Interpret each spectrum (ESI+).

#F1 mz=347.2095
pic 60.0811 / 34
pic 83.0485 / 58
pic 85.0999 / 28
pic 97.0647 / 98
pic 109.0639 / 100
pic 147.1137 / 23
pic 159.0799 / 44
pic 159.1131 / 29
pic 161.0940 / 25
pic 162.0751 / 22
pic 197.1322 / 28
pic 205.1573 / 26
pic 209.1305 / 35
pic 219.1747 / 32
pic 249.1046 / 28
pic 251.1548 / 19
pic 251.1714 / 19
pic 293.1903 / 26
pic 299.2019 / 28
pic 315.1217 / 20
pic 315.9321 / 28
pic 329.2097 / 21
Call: Fragments with one fitting formula: 85.0999 C6H13+, 60.0811 C3H10N+.

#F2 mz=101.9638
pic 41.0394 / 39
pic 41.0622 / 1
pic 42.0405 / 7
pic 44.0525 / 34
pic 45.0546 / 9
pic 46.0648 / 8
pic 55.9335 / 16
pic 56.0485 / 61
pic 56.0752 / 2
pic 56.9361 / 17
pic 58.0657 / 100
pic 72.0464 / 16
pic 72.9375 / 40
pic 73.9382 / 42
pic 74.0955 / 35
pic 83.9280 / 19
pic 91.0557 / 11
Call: Unknown.

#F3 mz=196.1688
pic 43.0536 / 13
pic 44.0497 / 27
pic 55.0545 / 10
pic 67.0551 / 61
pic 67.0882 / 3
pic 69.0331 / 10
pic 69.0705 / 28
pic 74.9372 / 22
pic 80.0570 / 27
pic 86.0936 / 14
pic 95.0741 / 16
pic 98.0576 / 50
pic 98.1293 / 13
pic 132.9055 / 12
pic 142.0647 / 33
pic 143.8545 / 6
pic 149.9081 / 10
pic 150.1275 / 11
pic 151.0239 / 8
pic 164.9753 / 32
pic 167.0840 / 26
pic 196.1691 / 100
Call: Ion formula probably C12H22NO+. This spectrum alone may not be enough to confirm it.

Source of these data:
Species: Homo sapiens
Mass spectrometer: 6545 Q-TOF LC/MS
Project: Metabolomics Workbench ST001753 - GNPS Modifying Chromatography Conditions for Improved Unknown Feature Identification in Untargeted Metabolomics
